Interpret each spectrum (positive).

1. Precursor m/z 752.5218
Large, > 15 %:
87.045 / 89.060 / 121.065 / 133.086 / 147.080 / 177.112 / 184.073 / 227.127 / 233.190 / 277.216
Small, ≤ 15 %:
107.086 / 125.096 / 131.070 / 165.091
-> Small ions: 131.070 C6H11O3+, 121.065 C8H9O+, 107.086 C8H11+, 89.060 C4H9O2+, 87.045 C4H7O2+. Commonly read as 89.060 (polyethylene glycol unit), though other structures fit. Elutes at 5.3 min.

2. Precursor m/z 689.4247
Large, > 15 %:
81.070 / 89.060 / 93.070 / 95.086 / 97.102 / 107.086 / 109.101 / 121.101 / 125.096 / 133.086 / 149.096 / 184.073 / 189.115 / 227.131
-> Small ions: 109.101 C8H13+, 107.086 C8H11+, 97.102 C7H13+, 95.086 C7H11+, 93.070 C7H9+, 89.060 C4H9O2+, 81.070 C6H9+. Commonly read as 89.060 (polyethylene glycol unit), though other structures fit. Elutes at 5.3 min.

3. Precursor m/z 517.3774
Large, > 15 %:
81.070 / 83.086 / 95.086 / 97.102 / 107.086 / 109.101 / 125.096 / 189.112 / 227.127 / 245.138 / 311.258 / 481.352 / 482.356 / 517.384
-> Small ions: 109.101 C8H13+, 107.086 C8H11+, 97.102 C7H13+, 95.086 C7H11+, 83.086 C6H11+, 81.070 C6H9+. Elutes at 5.4 min.

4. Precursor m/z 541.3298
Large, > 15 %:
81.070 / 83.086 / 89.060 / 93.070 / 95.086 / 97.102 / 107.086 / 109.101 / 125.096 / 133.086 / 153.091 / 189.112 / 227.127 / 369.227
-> Tentative formulas, best first: C28H49N2O6S+ (score 0.58, explains 93%); C29H50O7P+ (score 0.10, explains 96%). Assuming C28H49N2O6S+: fragments: 369.227 C20H33O6+, 227.127 C12H19O4+, 189.112 C9H17O4+, 109.101 C8H13+, 107.086 C8H11+, 97.102 C7H13+, 95.086 C7H11+, 93.070 C7H9+, 83.086 C6H11+, 81.070 C6H9+. Elutes at 5.4 min.

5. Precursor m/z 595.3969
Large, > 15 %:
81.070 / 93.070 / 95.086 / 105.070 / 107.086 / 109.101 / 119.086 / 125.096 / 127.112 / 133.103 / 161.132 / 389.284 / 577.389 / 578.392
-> Mass differences fit H2O to 577.389. Small ions: 161.132 C12H17+, 127.112 C8H15O+, 119.086 C9H11+, 109.101 C8H13+, 107.086 C8H11+, 105.070 C8H9+, 95.086 C7H11+, 93.070 C7H9+, 81.070 C6H9+. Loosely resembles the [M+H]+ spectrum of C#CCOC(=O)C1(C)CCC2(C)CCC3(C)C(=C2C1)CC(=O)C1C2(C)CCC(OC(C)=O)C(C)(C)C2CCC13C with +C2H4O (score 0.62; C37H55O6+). Elutes at 5.4 min.

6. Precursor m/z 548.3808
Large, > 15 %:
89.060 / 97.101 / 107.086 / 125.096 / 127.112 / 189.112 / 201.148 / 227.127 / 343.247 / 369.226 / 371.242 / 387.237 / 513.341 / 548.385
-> Small ions: 127.112 C8H15O+, 107.086 C8H11+, 97.101 C7H13+, 89.060 C4H9O2+. Commonly read as 89.060 (polyethylene glycol unit), though other structures fit. Tentative formulas, best first: C28H54NO9+ (score 0.15, explains 91%). Elutes at 5.4 min.

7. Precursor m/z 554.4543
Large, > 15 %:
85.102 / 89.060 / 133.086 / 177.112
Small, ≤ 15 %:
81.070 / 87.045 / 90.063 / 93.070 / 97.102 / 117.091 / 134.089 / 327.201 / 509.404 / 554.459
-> Small ions: 117.091 C6H13O2+, 97.102 C7H13+, 89.060 C4H9O2+, 87.045 C4H7O2+, 85.102 C6H13+, 81.070 C6H9+. Commonly read as 89.060 (polyethylene glycol unit), though other structures fit. Elutes at 5.6 min.

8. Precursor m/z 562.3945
Large, > 15 %:
101.060 [C5H9O2+] / 111.044 [C6H7O2+] / 129.055 [C6H9O3+] / 147.065 [C6H11O4+] / 169.086 [C9H13O3+] / 187.096 [C9H15O4+] / 215.128 [C11H19O4+] / 273.169 [C14H25O5+] / 313.237 [C18H33O4+] / 341.268 [C20H37O4+] / 342.271 / 401.216 / 527.357 [C29H51O8+ (loss of H2O + NH3)] / 528.360
-> C29H56NO9+; most likely C29H52O9 as [M+NH4]+. No structure assigned. This scan alone may not settle the call. Confidence 0.89. Elutes at 5.7 min.

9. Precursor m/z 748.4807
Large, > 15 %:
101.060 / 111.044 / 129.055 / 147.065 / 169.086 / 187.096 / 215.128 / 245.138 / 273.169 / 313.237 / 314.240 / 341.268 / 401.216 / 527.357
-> Small ions: 129.055 C6H9O3+, 111.044 C6H7O2+, 101.060 C5H9O2+. Tentative formulas, best first: C38H70NO13+ (score 0.13, explains 96%). Elutes at 5.7 min.

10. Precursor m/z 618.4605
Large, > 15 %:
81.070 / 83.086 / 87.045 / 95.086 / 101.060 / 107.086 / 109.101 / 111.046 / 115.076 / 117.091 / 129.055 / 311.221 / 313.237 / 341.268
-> Small ions: 129.055 C6H9O3+, 117.091 C6H13O2+, 115.076 C6H11O2+, 109.101 C8H13+, 107.086 C8H11+, 101.060 C5H9O2+, 95.086 C7H11+, 87.045 C4H7O2+, 83.086 C6H11+, 81.070 C6H9+. Elutes at 5.8 min.

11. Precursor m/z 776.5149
Large, > 15 %:
101.060 [C5H9O2+] / 111.044 [C6H7O2+] / 129.055 [C6H9O3+] / 147.065 [C6H11O4+] / 169.086 [C9H13O3+] / 187.096 [C9H15O4+] / 215.127 [C11H19O4+] / 273.169 [C14H25O5+] / 313.237 [C18H33O4+] / 341.268 [C20H37O4+] / 401.216 [C20H33O8+] / 429.248 [C22H37O8+] / 527.357 [C29H51O8+] / 741.477 [C40H69O12+ (loss of H2O + NH3)]
-> Tentative composition C40H74NO13+. Confidence 0.81. Elutes at 5.8 min.

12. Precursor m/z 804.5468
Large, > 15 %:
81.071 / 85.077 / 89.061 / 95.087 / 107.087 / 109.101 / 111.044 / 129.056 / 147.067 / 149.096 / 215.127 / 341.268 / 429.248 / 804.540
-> Small ions: 111.044 C6H7O2+, 109.101 C8H13+, 85.077 C4H9N2+. Elutes at 5.8 min.

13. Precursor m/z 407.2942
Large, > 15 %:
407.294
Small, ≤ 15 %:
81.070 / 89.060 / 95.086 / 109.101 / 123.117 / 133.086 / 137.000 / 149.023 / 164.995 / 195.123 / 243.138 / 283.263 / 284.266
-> Small ions: 123.117 C9H15+, 109.101 C8H13+, 95.086 C7H11+, 89.060 C4H9O2+, 81.070 C6H9+. Commonly read as 89.060 (polyethylene glycol unit), though other structures fit. Elutes at 5.8 min.

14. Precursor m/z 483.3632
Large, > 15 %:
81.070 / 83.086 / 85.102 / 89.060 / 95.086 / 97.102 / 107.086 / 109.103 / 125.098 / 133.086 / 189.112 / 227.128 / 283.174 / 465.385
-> Small ions: 107.086 C8H11+, 97.102 C7H13+, 95.086 C7H11+, 89.060 C4H9O2+, 85.102 C6H13+, 83.086 C6H11+, 81.070 C6H9+. Commonly read as 89.060 (polyethylene glycol unit), though other structures fit. Elutes at 5.9 min.

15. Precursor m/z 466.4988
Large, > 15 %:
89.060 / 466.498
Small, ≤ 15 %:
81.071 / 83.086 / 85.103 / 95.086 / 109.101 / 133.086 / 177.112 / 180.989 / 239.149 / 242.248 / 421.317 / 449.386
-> Small ions: 109.101 C8H13+, 95.086 C7H11+, 89.060 C4H9O2+, 83.086 C6H11+. Commonly read as 89.060 (polyethylene glycol unit), though other structures fit. Elutes at 5.9 min.

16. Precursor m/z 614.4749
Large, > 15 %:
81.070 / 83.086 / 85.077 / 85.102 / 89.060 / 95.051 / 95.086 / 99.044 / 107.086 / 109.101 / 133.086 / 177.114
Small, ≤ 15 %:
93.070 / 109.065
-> Small ions: 109.101 C8H13+, 109.065 C7H9O+, 107.086 C8H11+, 99.044 C5H7O2+, 95.086 C7H11+, 93.070 C7H9+, 89.060 C4H9O2+, 85.102 C6H13+, 85.077 C4H9N2+, 83.086 C6H11+, 81.070 C6H9+. Commonly read as 89.060 (polyethylene glycol unit), though other structures fit. Elutes at 5.9 min.

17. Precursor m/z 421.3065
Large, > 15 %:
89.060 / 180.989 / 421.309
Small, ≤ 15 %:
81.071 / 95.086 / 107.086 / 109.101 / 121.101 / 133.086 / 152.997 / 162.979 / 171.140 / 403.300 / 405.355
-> The ion is C27H42NaO2+. Another ion of the same compound would help confirm this. Elutes at 6.0 min.

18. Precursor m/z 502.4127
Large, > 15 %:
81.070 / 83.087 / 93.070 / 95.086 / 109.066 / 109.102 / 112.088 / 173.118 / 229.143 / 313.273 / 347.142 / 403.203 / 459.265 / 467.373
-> Small ions: 173.118 C9H17O3+, 109.102 C8H13+, 95.086 C7H11+, 93.070 C7H9+, 81.070 C6H9+. Elutes at 6.0 min.

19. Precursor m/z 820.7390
Large, > 15 %:
81.070 [C6H9+] / 83.087 / 95.086 [C7H11+] / 97.102 / 107.087 / 109.103 / 111.082 / 121.103 / 135.117 [C10H15+] / 313.279 / 547.482 / 549.486 [C35H65O4+] / 550.491
Small, ≤ 15 %:
123.118
-> The ion is C51H98NO6+. Likely class: Glycerolipids. This scan alone may not settle the call. Confidence 0.97. Elutes at 6.2 min.

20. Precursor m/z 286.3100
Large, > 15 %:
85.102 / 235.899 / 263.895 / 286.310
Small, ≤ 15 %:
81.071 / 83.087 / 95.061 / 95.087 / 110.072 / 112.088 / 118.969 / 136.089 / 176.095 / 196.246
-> Tentative composition C18H40NO+. This scan alone may not settle the call. Elutes at 6.3 min.

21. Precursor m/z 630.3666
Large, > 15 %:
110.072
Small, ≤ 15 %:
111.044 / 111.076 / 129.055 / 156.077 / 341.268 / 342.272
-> Small ions: 156.077 C6H10N3O2+, 110.072 C5H8N3+. Commonly read as 110.072 (histidine immonium), though other structures fit. Elutes at 6.4 min.

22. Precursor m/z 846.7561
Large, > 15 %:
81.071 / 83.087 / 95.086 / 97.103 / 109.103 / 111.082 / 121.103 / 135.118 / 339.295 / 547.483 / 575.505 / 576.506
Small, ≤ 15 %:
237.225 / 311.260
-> The ion is C53H100NO6+. This scan alone may not settle the call. Elutes at 6.5 min.

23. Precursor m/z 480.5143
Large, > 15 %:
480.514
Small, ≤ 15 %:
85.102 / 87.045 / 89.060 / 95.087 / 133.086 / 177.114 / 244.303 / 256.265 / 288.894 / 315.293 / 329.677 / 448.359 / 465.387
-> Small ions: 89.060 C4H9O2+. Commonly read as 89.060 (polyethylene glycol unit), though other structures fit. Elutes at 6.7 min.

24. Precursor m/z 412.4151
Large, > 15 %:
83.086 [C6H11+] / 129.127 [C8H17O+] / 366.380
Small, ≤ 15 %:
81.071 / 84.090 / 85.077 / 87.093 / 95.087 / 101.097 [C6H13O+] / 130.132 / 142.124 / 157.804 / 367.380 / 412.421
-> Tentative composition C26H54NO2+. Confidence 0.62. Elutes at 6.7 min.

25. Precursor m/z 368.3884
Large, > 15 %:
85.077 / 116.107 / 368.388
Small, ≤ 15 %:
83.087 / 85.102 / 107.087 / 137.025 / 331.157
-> Tentative composition C24H50NO+. Elutes at 7.0 min.

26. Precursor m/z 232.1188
Large, > 15 %:
83.061 [C4H7N2+] / 107.062 / 110.071 [C5H8N3+] / 122.073 [C8H10O+•] / 124.089 / 148.089 / 149.084 [C9H11NO+•] / 150.066 [C7H8N3O+ (loss of C4H6N2)] / 150.104 / 151.098 [C7H11N4+ (loss of C4H3NO)] / 175.100 / 189.116 / 190.109 [C9H12N5+ (loss of C2H2O)] / 216.128
-> Tentative composition C11H14N5O+. Another ion of the same compound would help confirm this. Confidence 0.88. Elutes at 7.0 min.

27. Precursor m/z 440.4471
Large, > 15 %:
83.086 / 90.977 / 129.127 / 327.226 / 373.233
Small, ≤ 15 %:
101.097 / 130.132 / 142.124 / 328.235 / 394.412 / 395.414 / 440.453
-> Small ions: 129.127 C8H17O+, 83.086 C6H11+. Elutes at 7.4 min.

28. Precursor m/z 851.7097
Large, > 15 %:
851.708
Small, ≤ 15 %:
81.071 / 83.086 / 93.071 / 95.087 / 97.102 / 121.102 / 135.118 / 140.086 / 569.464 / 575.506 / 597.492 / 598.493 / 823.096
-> C55H95O6+; most likely C55H94O6 as [M+H]+. No structure assigned. Elutes at 7.6 min.

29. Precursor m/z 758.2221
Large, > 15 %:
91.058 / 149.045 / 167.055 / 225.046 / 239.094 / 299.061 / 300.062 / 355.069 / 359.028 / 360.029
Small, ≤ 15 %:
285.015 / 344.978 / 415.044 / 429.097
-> Reads as siloxane background ion. Confidence 0.95. Elutes at 7.6 min.

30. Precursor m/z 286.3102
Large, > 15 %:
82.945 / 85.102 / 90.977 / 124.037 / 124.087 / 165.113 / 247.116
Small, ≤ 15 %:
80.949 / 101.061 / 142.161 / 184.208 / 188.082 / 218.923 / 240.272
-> Small ions: 85.102 C6H13+. Elutes at 7.8 min.

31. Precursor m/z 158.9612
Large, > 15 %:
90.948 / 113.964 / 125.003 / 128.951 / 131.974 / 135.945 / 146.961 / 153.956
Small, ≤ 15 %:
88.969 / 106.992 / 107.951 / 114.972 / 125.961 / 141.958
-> Reads as inorganic or metal-containing ion. Confidence 0.80. Elutes at 9.0 min.

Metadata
Listed for the study as a whole: Homo sapiens, environmental samples
Mass spectrometer: Orbitrap (Q-Exactive)
Preparation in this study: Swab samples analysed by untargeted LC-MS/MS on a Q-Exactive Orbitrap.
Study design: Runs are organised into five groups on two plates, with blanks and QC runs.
Material: swab
